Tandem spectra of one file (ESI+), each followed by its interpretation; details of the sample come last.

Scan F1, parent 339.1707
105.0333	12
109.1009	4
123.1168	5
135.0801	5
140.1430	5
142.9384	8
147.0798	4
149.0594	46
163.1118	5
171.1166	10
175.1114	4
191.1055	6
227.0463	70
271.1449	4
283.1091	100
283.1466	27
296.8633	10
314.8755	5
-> Mass differences fit C4H8 to 283.1091. Low-mass fragments fit 171.1166 C13H15+, 140.1430 C9H18N+, 123.1168 C9H15+. Formula candidates: C18H28O4P+ 0.11. tR 851 s.

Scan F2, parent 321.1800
91.0541	7	C7H7+
105.0698	69	C8H9+
119.0853	100	C9H11+
139.0752	12	C8H11O2+
149.0594	6	C9H9O2+
157.1009	5	C12H13+
171.1164	5	C13H15+
185.0958	3
201.0909	4
203.1057	4	C13H15O2+
225.1270	4
233.1319	4
243.1376	6	C16H19O2+ (CH6N2O2 lost)
275.1787	4
321.1825	7	precursor
-> Ion formula probably C17H25N2O4+. Confidence 0.78. tR 853 s.

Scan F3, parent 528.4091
100.1126	4
117.0908	10	C6H13O2+
123.1166	6	C9H15+
133.0856	100	C6H13O3+
144.1014	4
177.1116	26	C8H17O4+
180.8940	4
202.1065	9	C9H16NO4+
256.9041	4
258.9003	3
298.9136	9
328.2469	14
-> C26H58NO9+; most likely C26H54O9 as [M+NH4]+. No structure assigned. Confidence 0.74. tR 871 s.
Possible structures for C26H54O9 [M+NH4]+ (probability): CCCCCCCCCCOCCOCCOCCOCCOCCOCCOCCOCCO, p=0.39; CC(C)CCCCCCCOCCOCCOCCOCCOCCOCCOCCOCCO, p=0.04; CCCCCOCCOCCOCCOCCOCCOCCOCCOCCOCCCCC, p=0.03; other, p=0.54

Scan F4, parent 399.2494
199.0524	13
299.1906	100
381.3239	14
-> Composition C18H40O7P+; not identified further. A better scan would help confirm this. Much of the strong signal is not assigned to this ion. tR 876 s.

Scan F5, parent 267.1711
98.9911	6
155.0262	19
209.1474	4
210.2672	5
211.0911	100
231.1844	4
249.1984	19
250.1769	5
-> Composition C12H28O4P+; not identified further. A better scan would help confirm this. Much of the strong signal is not assigned to this ion. tR 878 s.

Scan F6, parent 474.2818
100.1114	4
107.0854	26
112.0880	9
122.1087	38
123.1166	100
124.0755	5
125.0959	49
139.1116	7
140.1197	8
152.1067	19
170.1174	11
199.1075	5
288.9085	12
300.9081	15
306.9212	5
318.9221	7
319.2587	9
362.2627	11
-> Low-mass fragments fit 170.1174 C9H16NO2+, 152.1067 C9H14NO+, 139.1116 C9H15O+, 125.0959 C8H13O+, 123.1166 C9H15+, 107.0854 C8H11+. tR 882 s.

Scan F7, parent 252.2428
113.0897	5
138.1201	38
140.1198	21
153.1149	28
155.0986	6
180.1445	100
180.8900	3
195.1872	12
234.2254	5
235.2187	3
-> Composition C15H30N3+; not identified further. A better scan would help confirm this. Much of the strong signal is not assigned to this ion. tR 893 s.

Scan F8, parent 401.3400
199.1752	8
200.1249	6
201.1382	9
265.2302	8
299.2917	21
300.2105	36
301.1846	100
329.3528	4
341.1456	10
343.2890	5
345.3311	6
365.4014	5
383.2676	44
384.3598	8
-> Composition C27H45O2+; not identified further. A better scan would help confirm this. Much of the strong signal is not assigned to this ion. tR 896 s.

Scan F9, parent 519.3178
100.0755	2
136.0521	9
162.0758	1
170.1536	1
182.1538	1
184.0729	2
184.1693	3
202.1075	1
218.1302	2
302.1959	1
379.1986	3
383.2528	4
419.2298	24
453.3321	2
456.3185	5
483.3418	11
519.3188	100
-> Mass differences fit HCl to 483.3418. Low-mass fragments fit 100.0755 C5H10NO+. tR 899 s.

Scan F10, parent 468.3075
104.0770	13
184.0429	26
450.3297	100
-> Composition C22H47NO7P+; not identified further. A better scan would help confirm this. Much of the strong signal is not assigned to this ion. tR 910 s.

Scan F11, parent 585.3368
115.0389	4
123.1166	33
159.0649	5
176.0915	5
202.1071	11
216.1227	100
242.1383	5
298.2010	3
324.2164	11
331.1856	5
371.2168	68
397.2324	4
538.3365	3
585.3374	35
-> Low-mass fragments fit 123.1166 C9H15+. Formula candidates: C29H49N2O10+ 0.29. tR 910 s.

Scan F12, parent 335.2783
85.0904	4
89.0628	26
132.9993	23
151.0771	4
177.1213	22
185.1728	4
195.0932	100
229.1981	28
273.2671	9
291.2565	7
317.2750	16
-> Composition C18H39O5+; not identified further. A better scan would help confirm this. Much of the strong signal is not assigned to this ion. tR 937 s.

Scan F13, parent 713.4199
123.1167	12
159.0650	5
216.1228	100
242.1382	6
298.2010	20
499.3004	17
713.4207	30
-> Low-mass fragments fit 123.1167 C9H15+. Formula candidates: C36H61N2O12+ 0.22. tR 943 s.

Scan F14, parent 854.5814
117.0903	5	C6H13O2+
119.0854	7	C9H11+
121.0646	36	C8H9O+
131.0701	7	C6H11O3+
133.0856	97	C6H13O3+
135.0798	12	C9H11O+
147.0800	29	C10H11O+
149.0961	19	C10H13O+
163.1109	16	C11H15O+
165.0910	16	C10H13O2+
177.1122	10	C8H17O4+
177.1271	5	C12H17O+
193.1228	4
209.1151	4
247.2051	100	C17H27O+
289.2521	5	C20H33O+
291.2315	52	C19H31O2+
607.2209	4
-> [M+NH4]+ of C43H80O15; a weak lead is CCCCCCCCCc1ccc(OCCOCCOCCOCCOCCOCCOCCOCCOCCOCCOCCOCCOCCOCCO)cc1 or something close to it. Likely class: Phenol ethers. Confidence 0.51. tR 947 s.
Possible structures for C43H80O15 [M+NH4]+ (probability): CCCCCCCCCc1ccc(OCCOCCOCCOCCOCCOCCOCCOCCOCCOCCOCCOCCOCCOCCO)cc1, p=0.20; CCC(C)CCC(CC)c1ccc(OCCOCCOCCOCCOCCOCCOCCOCCOCCOCCOCCOCCOCCOCCO)cc1, p=0.04; CCCCCCC(C)(C)c1ccc(OCCOCCOCCOCCOCCOCCOCCOCCOCCOCCOCCOCCOCCOCCO)cc1, p=0.03; other, p=0.73

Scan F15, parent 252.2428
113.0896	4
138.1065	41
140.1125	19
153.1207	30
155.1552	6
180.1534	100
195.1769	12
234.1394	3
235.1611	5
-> Composition C15H30N3+; not identified further. A better scan would help confirm this. Much of the strong signal is not assigned to this ion. tR 964 s.

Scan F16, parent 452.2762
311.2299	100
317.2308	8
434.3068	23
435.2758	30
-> Composition C21H43NO7P+; not identified further. A better scan would help confirm this. tR 975 s.

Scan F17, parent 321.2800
95.0854	6	C7H11+
109.1010	13	C8H13+
121.1010	10	C9H13+
123.1165	12	C9H15+
135.1166	6	C10H15+
137.0958	32	C9H13O+
139.1114	13	C9H15O+
149.1321	9	C11H17+
151.1115	11	C10H15O+
163.1480	5	C12H19+
177.1269	7	C12H17O+
179.1427	12	C12H19O+
193.1582	8	C13H21O+
233.1165	6
235.2051	10	C16H27O+ (C5H10O lost)
261.2206	7	C18H29O+ (C3H8O lost)
303.2677	12	C21H35O+ (H2O lost)
321.2781	100	precursor
-> C21H37O2+; most likely C21H36O2 as [M+H]+. No structure assigned. Confidence 0.76. tR 981 s.

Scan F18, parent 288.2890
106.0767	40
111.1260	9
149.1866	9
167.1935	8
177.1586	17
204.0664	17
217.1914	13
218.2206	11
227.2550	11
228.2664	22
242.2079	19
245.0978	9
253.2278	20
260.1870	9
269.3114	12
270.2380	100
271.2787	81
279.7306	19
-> Ion formula probably C17H38NO2+. Much of the strong signal is not assigned to this ion. tR 991 s.

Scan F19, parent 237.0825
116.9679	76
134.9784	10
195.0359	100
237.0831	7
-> Probably not a sample metabolite as such: calcium adduct ion, CaC8H21O3S+. Confidence 0.93. tR 995 s.

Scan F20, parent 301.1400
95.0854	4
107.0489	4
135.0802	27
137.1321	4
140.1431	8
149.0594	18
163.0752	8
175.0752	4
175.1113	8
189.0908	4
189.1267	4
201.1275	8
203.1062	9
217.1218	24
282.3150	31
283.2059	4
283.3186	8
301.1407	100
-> Low-mass fragments fit 140.1431 C9H18N+, 137.1321 C10H17+, 135.0802 C9H11O+, 95.0854 C7H11+. tR 999 s.

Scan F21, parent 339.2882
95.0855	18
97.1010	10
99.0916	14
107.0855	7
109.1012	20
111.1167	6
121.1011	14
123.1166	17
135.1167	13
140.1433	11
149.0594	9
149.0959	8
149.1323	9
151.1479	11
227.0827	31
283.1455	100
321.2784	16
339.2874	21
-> Ion formula probably C21H39O3+. Much of the strong signal is not assigned to this ion. tR 1033 s.

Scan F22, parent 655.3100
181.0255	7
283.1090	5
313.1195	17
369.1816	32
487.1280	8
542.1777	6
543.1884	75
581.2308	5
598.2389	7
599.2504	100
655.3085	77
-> Mass differences fit C4H8 to 599.2504. Formula candidates: C40H44N2NaO5+ 0.29. tR 1034 s.

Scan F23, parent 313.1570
91.0541	57	C7H7+
95.0853	3
105.0333	8	C7H5O+
107.0491	13	C7H7O+
117.0697	69	C9H9+
121.0284	4
149.0593	100
191.0701	3
191.1066	3
217.1006	12	C17H13+ (C6H8O lost)
235.1114	6	C17H15O+ (C6H6 lost)
270.2785	7
284.2943	32
285.2976	10
-> Ion formula probably C23H21O+. This spectrum alone may not be enough to confirm it. Confidence 0.51. tR 1043 s.

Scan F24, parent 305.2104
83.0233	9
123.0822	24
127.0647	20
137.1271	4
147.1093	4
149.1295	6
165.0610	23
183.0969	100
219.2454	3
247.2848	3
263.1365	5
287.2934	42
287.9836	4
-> Composition C19H29O3+; not identified further. A better scan would help confirm this. Much of the strong signal is not assigned to this ion. tR 1046 s.

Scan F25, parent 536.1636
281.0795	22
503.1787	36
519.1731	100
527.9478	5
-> Reads as siloxane background ion. A better scan would help confirm this. Confidence 0.93. tR 1048 s.

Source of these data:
Sample origin: Homo sapiens
Mass spectrometer: LTQ Orbitrap Velos
Preparation in this study: MPLEx chloroform/methanol extraction; lipid (organic) phase analysed by LC-MS/MS on LTQ Orbitrap Velos, positive mode, HSS T3 column.
Method: lipidomics, positive mode, LTQ Orbitrap Velos, HSS T3 column
Extract: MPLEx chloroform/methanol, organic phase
Material: primary human airway epithelial cells
Treatment: mock infection
Time: 48 h
Project: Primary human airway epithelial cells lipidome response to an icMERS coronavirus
